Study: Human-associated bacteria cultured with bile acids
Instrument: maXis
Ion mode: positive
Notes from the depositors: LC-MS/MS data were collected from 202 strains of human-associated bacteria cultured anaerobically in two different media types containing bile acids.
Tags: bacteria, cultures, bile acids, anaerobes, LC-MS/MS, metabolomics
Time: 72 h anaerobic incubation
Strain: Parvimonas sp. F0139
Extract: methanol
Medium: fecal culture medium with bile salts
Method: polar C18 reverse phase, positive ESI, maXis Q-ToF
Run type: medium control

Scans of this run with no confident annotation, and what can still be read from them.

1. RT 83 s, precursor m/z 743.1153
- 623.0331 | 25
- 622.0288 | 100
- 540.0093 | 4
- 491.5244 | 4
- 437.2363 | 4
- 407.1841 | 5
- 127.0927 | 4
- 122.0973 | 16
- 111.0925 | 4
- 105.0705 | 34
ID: By mass alone: 122.0973 C8H12N+, 105.0705 C8H9+. Formula: undetermined. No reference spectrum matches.

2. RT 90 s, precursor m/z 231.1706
- 177.0678 | 8
- 176.9413 | 8
- 155.0466 | 8
- 150.0997 | 11
- 146.0152 | 11
- 121.0132 | 8
- 110.0717 | 21
- 86.0965 | 100 = C5H12N+ (loss of C6H11NO3)
- 84.9579 | 16
- 84.0817 | 13 = C5H10N+ (loss of C6H13NO3)
ID: Likely formula C11H22N2O3 ([M+H]+, ion C11H23N2O3+). Class: Carboxylic acids and derivatives. Estimated probability 0.79.

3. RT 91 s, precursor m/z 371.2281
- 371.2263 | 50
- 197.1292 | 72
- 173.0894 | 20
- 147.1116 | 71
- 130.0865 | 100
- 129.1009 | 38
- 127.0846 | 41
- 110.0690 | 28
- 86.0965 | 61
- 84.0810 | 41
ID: Composition C17H31N4O5+; not identified further. This scan alone may not settle the call.

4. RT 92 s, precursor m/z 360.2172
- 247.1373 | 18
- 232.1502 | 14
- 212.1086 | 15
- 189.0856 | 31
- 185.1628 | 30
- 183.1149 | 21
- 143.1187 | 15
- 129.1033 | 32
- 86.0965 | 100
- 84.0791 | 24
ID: Tentative composition C21H30NO4+. Much of the strong signal is not assigned to this ion.

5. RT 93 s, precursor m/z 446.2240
- 276.1186 | 100 = C10H18N3O6+ (loss of C8H14N2O2)
- 258.1087 | 44 = C10H16N3O5+ (loss of C8H16N2O3)
- 232.1019 | 26
- 215.1425 | 20 = C15H19O+
- 171.0810 | 35 = C12H11O+
- 143.1187 | 36 = C7H15N2O+
- 143.0813 | 36 = C6H11N2O2+
- 86.0963 | 67 = C5H12N+
- 86.0596 | 88 = C4H8NO+
- 84.0802 | 30 = C5H10N+
ID: Likely formula C18H31N5O8 ([M+H]+, ion C18H32N5O8+). This scan alone may not settle the call. Estimated probability 0.83.

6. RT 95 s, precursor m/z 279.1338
- 136.0771 | 100
- 129.1034 | 16
- 120.0808 | 14 = C8H10N+ (loss of C6H9NO4)
- 119.0499 | 42 = C8H7O+ (loss of C6H12N2O3)
- 116.0704 | 34 = C5H10NO2+ (loss of C9H9NO2)
- 110.0714 | 21
- 99.0431 | 16 = C5H7O2+ (loss of C9H12N2O2)
- 91.0545 | 36 = C7H7+ (loss of C7H12N2O4)
- 84.9616 | 17
- 84.0811 | 69 = C5H10N+ (loss of C9H9NO4)
ID: Tentative composition C14H19N2O4+. Class: Carboxylic acids and derivatives. Estimated probability 0.59.

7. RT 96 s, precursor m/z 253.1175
- 185.9227 | 8
- 185.0204 | 7
- 166.0883 | 27
- 154.1110 | 10
- 143.0717 | 12
- 121.0809 | 8
- 120.0807 | 100 = C8H10N+ (loss of C4H7NO4)
- 119.9230 | 7
- 110.0718 | 14
- 84.0799 | 12 = C5H10N+ (loss of C7H7NO4)
ID: [M+H]+ of C12H16N2O4; a weak lead is Ser-phe, NC(CO)C(=O)NC(Cc1ccccc1)C(=O)O or something close to it. This scan alone may not settle the call. Estimated probability 0.54.
Chance of each structure for C12H16N2O4 [M+H]+: Ser-phe, NC(CO)C(=O)NC(Cc1ccccc1)C(=O)O: 0.11; H-Phe-Ser-OH, NC(Cc1ccccc1)C(=O)NC(CO)C(=O)O: 0.03; not listed: 0.86

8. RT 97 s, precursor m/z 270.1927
- 270.1935 | 17 = C12H24N5O2+ precursor
- 253.1690 | 12
- 212.1447 | 10
- 211.1432 | 100 = C11H19N2O2+ (loss of CH5N3)
- 184.1553 | 8
- 183.1506 | 77
- 166.1261 | 11
- 141.1044 | 9
- 98.0590 | 30
- 86.0958 | 13 = C5H12N+ (loss of C7H12N4O2)
ID: Tentative composition C12H24N5O2+. This scan alone may not settle the call. Estimated probability 0.72.
Chance of each structure for C12H23N5O2 [M+H]+: cyclo(L-Leu-Arg), CC(C)CC1NC(=O)C(CCCNC(=N)N)NC1=O: 0.25; CCC(C)C1NC(=O)C(CCCNC(=N)N)NC1=O (in silico): 0.03; not listed: 0.72

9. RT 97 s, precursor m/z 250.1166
- 228.0135 | 9
- 214.0906 | 10
- 186.9534 | 10
- 166.0880 | 30
- 158.0933 | 8
- 156.1181 | 8
- 144.0972 | 9
- 120.0816 | 100 = C8H10N+ (loss of C2H7N2NaO3)
- 114.0296 | 10 = C3H4N3O2+ (loss of C7H13NaO)
- 84.0843 | 14
ID: Tentative composition C10H17N3NaO3+. This ion alone may not settle the call. Estimated probability 0.83.

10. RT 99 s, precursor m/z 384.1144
- 253.0766 | 41
- 252.0753 | 100 = C11H12N2O5+•
- 227.1079 | 16
- 206.0935 | 17
- 206.0691 | 22 = C10H10N2O3+•
- 188.0579 | 17 = C10H8N2O2+•
- 183.1147 | 17
- 136.0734 | 27
- 86.0603 | 17 = C4H8NO+
- 84.0817 | 40 = C5H10N+
ID: Likely S-N6-succinyladenosine, O=C(O)CC(Nc1ncnc2c1ncn2C1OC(CO)C(O)C1O)C(=O)O (C14H17N5O8, [M+H]+). Estimated probability 0.79.
Chance of each structure for C14H17N5O8 [M+H]+: S-N6-succinyladenosine, O=C(O)CC(Nc1ncnc2c1ncn2C1OC(CO)C(O)C1O)C(=O)O: 0.79; not listed: 0.21

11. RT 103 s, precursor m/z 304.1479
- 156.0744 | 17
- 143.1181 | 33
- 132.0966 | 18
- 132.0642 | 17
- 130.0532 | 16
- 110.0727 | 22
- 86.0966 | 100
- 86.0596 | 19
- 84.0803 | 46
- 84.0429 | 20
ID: By mass alone: 143.1181 C7H15N2O+, 86.0966 C5H12N+, 86.0596 C4H8NO+, 84.0803 C5H10N+. Often a marker: 86.0966 (leucine or isoleucine immonium), 84.0803 (lysine or pipecolate immonium); isomers are possible. Ranked ion formulas (unconfirmed): C16H22N3OS+ 0.19. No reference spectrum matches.

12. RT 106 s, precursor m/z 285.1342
- 250.0881 | 11
- 242.1103 | 9
- 212.1198 | 21
- 166.0591 | 11
- 139.0879 | 13
- 121.0827 | 10
- 120.0808 | 35 = C8H10N+ (loss of C7H7N3O2)
- 110.0707 | 100 = C5H8N3+ (loss of C10H9NO2)
- 84.0805 | 20 = C5H10N+
- 84.0447 | 14 = C4H6NO+
ID: Likely formula C15H16N4O2 ([M+H]+, ion C15H17N4O2+). This scan alone may not settle the call. Estimated probability 0.75.
Chance of each structure for C15H16N4O2 [M+H]+: CYCLO(-HIS-PHE), O=C1NC(Cc2cnc[nH]2)C(=O)NC1Cc1ccccc1: 0.15; not listed: 0.85

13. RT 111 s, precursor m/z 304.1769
- 304.1783 | 31 = C15H22N5O2+ precursor
- 245.1289 | 100 = C14H17N2O2+ (loss of CH5N3)
- 217.1332 | 36 = C13H17N2O+ (loss of C2H5N3O)
- 200.1042 | 13
- 175.0893 | 12
- 172.1114 | 15 = C12H14N+ (loss of C3H8N4O2)
- 145.0605 | 14
- 132.1015 | 16 = C6H14NO2+ (loss of C9H8N4)
- 98.0605 | 18 = C5H8NO+
- 86.0969 | 13 = C5H12N+
ID: Likely N=C(N)NCCCC1NC(=O)C(Cc2ccccc2)NC1=O or a close isomer (C15H21N5O2, [M+H]+). Estimated probability 0.72.
Chance of each structure for C15H21N5O2 [M+H]+: N=C(N)NCCCC1NC(=O)C(Cc2ccccc2)NC1=O: 0.72; not listed: 0.28

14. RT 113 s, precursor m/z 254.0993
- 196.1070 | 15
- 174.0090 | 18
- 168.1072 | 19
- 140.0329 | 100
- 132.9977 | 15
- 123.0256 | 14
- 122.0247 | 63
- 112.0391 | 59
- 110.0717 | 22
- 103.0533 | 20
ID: By mass alone: 112.0391 C5H6NO2+, 103.0533 C8H7+. Formula: undetermined. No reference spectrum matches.

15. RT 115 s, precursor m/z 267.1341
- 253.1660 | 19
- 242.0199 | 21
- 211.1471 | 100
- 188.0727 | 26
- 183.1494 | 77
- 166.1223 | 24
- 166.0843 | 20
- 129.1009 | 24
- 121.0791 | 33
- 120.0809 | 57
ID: Tentative composition C13H19N2O4+. This scan alone may not settle the call. Much of the strong signal is not assigned to this ion.

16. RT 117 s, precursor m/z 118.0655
- 118.0625 | 23
- 105.0438 | 8
- 103.0558 | 15
- 96.9977 | 7
- 92.0565 | 6
- 91.0537 | 100 = C7H7+ (loss of HCN)
- 90.0450 | 24
- 89.0372 | 9
- 78.9834 | 22
- 78.0425 | 6
ID: Composition C8H8N+; not identified further. This scan alone may not settle the call. Estimated probability 0.98.

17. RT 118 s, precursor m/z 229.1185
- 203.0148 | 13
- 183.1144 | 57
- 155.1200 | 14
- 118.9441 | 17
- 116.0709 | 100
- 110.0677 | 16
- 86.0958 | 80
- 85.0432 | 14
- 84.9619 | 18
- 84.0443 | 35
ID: Likely formula C10H16N2O4 ([M+H]+, ion C10H17N2O4+).

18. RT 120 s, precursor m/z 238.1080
- 192.1007 | 29 = C11H14NO2+ (loss of CH2O2)
- 166.0819 | 6
- 135.0798 | 6 = C9H11O+ (loss of C3H5NO3)
- 132.0809 | 100 = C9H10N+ (loss of C3H6O4)
- 131.0731 | 6
- 131.0484 | 6 = C9H7O+ (loss of C3H9NO3)
- 130.0647 | 12 = C9H8N+ (loss of C3H8O4)
- 120.0809 | 58 = C8H10N+ (loss of C4H6O4)
- 117.0583 | 10
- 105.0698 | 22 = C8H9+ (loss of C4H7NO4)
ID: [M+H]+ of C12H15NO4; a weak lead is 2-[(2-methoxyacetyl)amino]-3-phenylpropanoic acid, COCC(=O)NC(Cc1ccccc1)C(=O)O or something close to it. Class: Carboxylic acids and derivatives. Estimated probability 0.51.
Chance of each structure for C12H15NO4 [M+H]+: 2-[(2-methoxyacetyl)amino]-3-phenylpropanoic acid, COCC(=O)NC(Cc1ccccc1)C(=O)O: 0.34; N-lactoyl-phenylalanine, CC(O)C(=O)NC(Cc1ccccc1)C(=O)O: 0.05; not listed: 0.61

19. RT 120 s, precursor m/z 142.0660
- 142.0658 | 56 = C10H8N+ precursor
- 128.0479 | 8
- 127.0558 | 20
- 117.0579 | 34 = C8H7N+•
- 116.0622 | 16 = C9H8+•
- 115.9662 | 8
- 115.0543 | 100 = C9H7+ (loss of HCN)
- 103.0540 | 8 = C8H7+ (loss of C2HN)
- 97.9677 | 9
- 77.0387 | 10 = C6H5+ (loss of C4H3N)
ID: Tentative composition C10H8N+. Estimated probability 0.69.

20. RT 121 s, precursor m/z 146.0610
- 144.0803 | 23
- 143.0744 | 8
- 127.9597 | 6
- 119.0677 | 14
- 118.0661 | 28
- 118.0468 | 8
- 117.0567 | 52 = C8H7N+•
- 116.0553 | 15
- 92.0563 | 16
- 91.0538 | 100 = C7H7+ (loss of C2HNO)
ID: Tentative composition C9H8NO+. This scan alone may not settle the call. Estimated probability 0.83.

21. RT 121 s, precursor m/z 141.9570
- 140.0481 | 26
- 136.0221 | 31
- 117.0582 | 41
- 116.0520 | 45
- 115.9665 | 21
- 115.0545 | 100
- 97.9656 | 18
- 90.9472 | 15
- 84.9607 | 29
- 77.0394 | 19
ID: Formula: undetermined. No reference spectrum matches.

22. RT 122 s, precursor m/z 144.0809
- 144.0811 | 77 = C10H10N+ precursor
- 127.0541 | 18 = C10H7+ (loss of NH3)
- 122.0152 | 12
- 118.0697 | 33
- 117.0566 | 46 = C8H7N+•
- 115.0541 | 56 = C9H7+ (loss of CH3N)
- 113.9645 | 10
- 92.0582 | 13
- 91.0537 | 100 = C7H7+ (loss of C3H3N)
- 84.9585 | 10
ID: Composition C10H10N+; not identified further. Class: Indoles and derivatives. This scan alone may not settle the call. Estimated probability 0.98.

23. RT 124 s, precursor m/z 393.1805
- 283.2133 | 15
- 272.1246 | 17 = C14H19NNaO3+ (loss of C7H7NO)
- 263.0106 | 15
- 189.0871 | 100 = C7H13N2O4+
- 177.1009 | 27 = C8H14N2NaO+
- 127.0911 | 16
- 120.0821 | 31
- 106.0497 | 14 = C3H8NO3+
- 86.0598 | 49 = C4H8NO+
- 84.0814 | 21 = C5H10N+
ID: Tentative composition C21H26N2NaO4+. This scan alone may not settle the call. Estimated probability 0.68.

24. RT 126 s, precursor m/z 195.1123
- 195.1137 | 36 = C10H15N2O2+ precursor
- 153.1046 | 8
- 136.0471 | 8
- 135.0441 | 100 = C8H7O2+ (loss of C2H8N2)
- 120.0462 | 8
- 108.0515 | 11
- 107.0491 | 44 = C7H7O+ (loss of C3H8N2O)
- 99.0653 | 8
- 98.0605 | 35 = C5H8NO+ (loss of C5H7NO)
- 79.0526 | 8
ID: Likely formula C10H14N2O2 ([M+H]+, ion C10H15N2O2+). Estimated probability 0.76.

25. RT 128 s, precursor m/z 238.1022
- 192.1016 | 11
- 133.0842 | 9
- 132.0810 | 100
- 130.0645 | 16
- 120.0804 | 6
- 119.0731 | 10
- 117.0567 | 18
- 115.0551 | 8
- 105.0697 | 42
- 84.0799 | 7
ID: By mass alone: 132.0810 C9H10N+, 130.0645 C9H8N+, 120.0804 C8H10N+, 115.0551 C9H7+, 105.0697 C8H9+, 84.0799 C5H10N+. Often a marker: 130.0645 (indole methylene); isomers are possible. Formula: undetermined. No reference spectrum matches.

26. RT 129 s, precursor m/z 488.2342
- 319.1350 | 34
- 318.1310 | 100 = C21H20NS+ (loss of C3H14N4O4)
- 301.1098 | 17 = C12H19N3O4S+•
- 300.1198 | 22 = C15H16N4O3+•
- 205.0824 | 43
- 171.0768 | 41 = C7H11N2O3+
- 129.1018 | 32 = C6H13N2O+
- 112.0850 | 21
- 86.0593 | 53 = C4H8NO+
- 84.0807 | 24 = C5H10N+
ID: Tentative composition C24H34N5O4S+. This scan alone may not settle the call. Estimated probability 0.71.
Chance of each structure for C24H33N5O4S [M+H]+: Cc1ncsc1-c1ccc(CNC(=O)C2CC(O)CN2C(=O)C(NC(=O)CN)C(C)(C)C)cc1: 0.31; not listed: 0.69

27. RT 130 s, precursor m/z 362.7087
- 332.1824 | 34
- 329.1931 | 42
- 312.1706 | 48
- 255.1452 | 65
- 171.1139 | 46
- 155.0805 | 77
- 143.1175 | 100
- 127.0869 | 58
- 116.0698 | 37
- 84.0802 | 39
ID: By mass alone: 127.0869 C6H11N2O+, 116.0698 C5H10NO2+, 84.0802 C5H10N+. Often a marker: 84.0802 (lysine or pipecolate immonium); isomers are possible. Formula: undetermined. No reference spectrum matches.

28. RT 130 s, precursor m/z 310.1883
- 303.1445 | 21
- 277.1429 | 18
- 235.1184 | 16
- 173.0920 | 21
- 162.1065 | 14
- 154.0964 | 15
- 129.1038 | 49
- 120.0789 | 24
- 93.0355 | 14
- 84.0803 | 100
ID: By mass alone: 173.0920 C7H13N2O3+, 84.0803 C5H10N+. Often a marker: 84.0803 (lysine or pipecolate immonium); isomers are possible. Formula: undetermined. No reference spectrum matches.

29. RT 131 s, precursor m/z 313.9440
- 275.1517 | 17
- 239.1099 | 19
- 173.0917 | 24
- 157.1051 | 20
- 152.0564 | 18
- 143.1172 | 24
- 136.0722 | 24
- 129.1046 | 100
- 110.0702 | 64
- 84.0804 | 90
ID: By mass alone: 84.0804 C5H10N+. Often a marker: 84.0804 (lysine or pipecolate immonium); isomers are possible. Formula: undetermined. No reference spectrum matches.

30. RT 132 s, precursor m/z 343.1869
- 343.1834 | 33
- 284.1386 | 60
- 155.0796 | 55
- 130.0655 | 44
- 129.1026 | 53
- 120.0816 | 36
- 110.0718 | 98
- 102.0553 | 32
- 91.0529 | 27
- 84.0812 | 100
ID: By mass alone: 130.0655 C9H8N+, 129.1026 C6H13N2O+, 120.0816 C8H10N+, 102.0553 C4H8NO2+, 84.0812 C5H10N+. Often a marker: 130.0655 (indole methylene), 120.0816 (phenylalanine immonium), 84.0812 (lysine or pipecolate immonium); isomers are possible. Formula: undetermined. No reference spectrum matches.

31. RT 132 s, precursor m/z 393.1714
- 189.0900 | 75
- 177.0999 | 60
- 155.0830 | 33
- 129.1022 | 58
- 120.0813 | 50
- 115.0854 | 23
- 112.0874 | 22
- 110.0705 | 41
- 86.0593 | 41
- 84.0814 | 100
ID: By mass alone: 120.0813 C8H10N+, 110.0705 C5H8N3+, 86.0593 C4H8NO+, 84.0814 C5H10N+. Often a marker: 120.0813 (phenylalanine immonium), 110.0705 (histidine immonium), 84.0814 (lysine or pipecolate immonium); isomers are possible. Formula: undetermined. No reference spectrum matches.

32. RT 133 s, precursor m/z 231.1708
- 171.0954 | 16
- 166.1434 | 13
- 122.0651 | 12
- 117.0734 | 14
- 116.0702 | 85 = C5H10NO2+ (loss of C6H13NO)
- 110.0726 | 36
- 88.0504 | 13
- 86.0965 | 100 = C5H12N+ (loss of C6H11NO3)
- 84.0804 | 81 = C5H10N+ (loss of C6H13NO3)
- 84.0427 | 22
ID: Likely formula C11H22N2O3 ([M+H]+, ion C11H23N2O3+). Estimated probability 0.72.

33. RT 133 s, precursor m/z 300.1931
- 300.1959 | 13
- 155.0796 | 13
- 139.0937 | 14
- 130.0992 | 18
- 129.1017 | 81 = C6H13N2O+ (loss of C8H13NO3)
- 120.0817 | 26 = C8H10N+ (loss of C6H16N2O4)
- 115.0877 | 20
- 110.0704 | 33 = C5H8N3+ (loss of C9H18O4)
- 86.0954 | 29
- 84.0804 | 100 = C5H10N+
ID: Tentative composition C14H26N3O4+. This scan alone may not settle the call. Estimated probability 0.74.
Chance of each structure for C14H25N3O4 [M+H]+: Leu-Ala-Pro, CC(C)CC(N)C(=O)NC(C)C(=O)N1CCCC1C(=O)O: 0.20; Ile-Ala-Pro, CCC(C)C(N)C(=O)NC(C)C(=O)N1CCCC1C(=O)O: 0.09; Ala-Leu-Pro, CC(C)CC(NC(=O)C(C)N)C(=O)N1CCCC1C(=O)O: 0.09; Ala-Ile-Pro, CCC(C)C(NC(=O)C(C)N)C(=O)N1CCCC1C(=O)O: 0.07; not listed: 0.55

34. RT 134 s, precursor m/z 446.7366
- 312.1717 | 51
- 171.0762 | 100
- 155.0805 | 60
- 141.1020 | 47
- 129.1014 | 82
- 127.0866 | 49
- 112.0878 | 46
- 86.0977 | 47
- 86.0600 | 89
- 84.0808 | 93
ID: By mass alone: 171.0762 C7H11N2O3+, 86.0600 C4H8NO+, 84.0808 C5H10N+. Often a marker: 84.0808 (lysine or pipecolate immonium); isomers are possible. Formula: undetermined. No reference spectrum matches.
